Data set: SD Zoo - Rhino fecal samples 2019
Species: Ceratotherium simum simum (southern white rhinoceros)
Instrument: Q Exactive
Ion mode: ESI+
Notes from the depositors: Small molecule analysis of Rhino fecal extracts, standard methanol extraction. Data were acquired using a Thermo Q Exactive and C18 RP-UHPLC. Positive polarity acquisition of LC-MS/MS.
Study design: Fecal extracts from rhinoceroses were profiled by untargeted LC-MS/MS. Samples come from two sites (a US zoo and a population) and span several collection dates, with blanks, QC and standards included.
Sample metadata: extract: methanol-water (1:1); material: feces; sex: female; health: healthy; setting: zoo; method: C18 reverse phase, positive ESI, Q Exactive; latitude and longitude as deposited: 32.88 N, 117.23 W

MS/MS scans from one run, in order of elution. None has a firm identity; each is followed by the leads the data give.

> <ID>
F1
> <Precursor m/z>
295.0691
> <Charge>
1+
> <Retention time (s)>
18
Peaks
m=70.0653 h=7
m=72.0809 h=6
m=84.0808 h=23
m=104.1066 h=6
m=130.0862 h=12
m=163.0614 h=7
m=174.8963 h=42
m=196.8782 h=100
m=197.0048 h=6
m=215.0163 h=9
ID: By mass alone: 130.0862 C6H12NO2+, 84.0808 C5H10N+, 70.0653 C4H8N+. Commonly read as 84.0808 (lysine or pipecolate immonium), though other structures fit. Formula: undetermined. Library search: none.

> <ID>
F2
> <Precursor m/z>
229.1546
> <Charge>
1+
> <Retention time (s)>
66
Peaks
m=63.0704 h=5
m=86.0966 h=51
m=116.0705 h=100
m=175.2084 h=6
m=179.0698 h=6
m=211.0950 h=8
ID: C11H21N2O3+; most likely C11H20N2O3 as [M+H]+. No structure assigned. (p = 0.81).
Candidates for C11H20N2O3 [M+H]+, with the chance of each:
  H-Ile-Pro-OH, CCC(C)C(N)C(=O)N1CCCC1C(=O)O 0.23
  Leucylproline, CC(C)CC(N)C(=O)N1CCCC1C(=O)O 0.20
  something else 0.57

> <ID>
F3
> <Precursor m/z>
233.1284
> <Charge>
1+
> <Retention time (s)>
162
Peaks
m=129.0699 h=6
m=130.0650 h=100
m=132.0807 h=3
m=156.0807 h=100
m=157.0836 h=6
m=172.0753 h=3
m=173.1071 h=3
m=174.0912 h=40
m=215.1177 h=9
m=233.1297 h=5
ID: [M+H]+ of C13H16N2O2; best candidate, uncertain: N-acetyl-l-tryptophanol, CC(=O)NC(CO)Cc1c[nH]c2ccccc12. Likely class: Indoles and derivatives. (p = 0.62).
Candidates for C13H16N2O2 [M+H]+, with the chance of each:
  N-acetyl-l-tryptophanol, CC(=O)NC(CO)Cc1c[nH]c2ccccc12 0.62
  something else 0.38

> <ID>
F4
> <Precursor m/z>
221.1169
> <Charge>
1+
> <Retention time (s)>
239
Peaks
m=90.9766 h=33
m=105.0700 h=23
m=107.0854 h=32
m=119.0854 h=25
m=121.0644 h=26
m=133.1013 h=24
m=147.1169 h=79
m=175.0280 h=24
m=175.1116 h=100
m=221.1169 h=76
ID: Neutral losses: CH2O2 to 175.1116, C2H2O3 to 147.1169. C13H17O3+; most likely C13H16O3 as [M+H]+. No structure assigned. (p = 0.77)

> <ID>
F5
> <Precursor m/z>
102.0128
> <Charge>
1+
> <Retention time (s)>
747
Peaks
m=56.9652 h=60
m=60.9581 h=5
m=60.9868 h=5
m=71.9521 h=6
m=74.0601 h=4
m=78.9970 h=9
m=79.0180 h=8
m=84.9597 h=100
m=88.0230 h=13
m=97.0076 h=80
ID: Reads as inorganic or metal-containing ion. (p = 0.80)
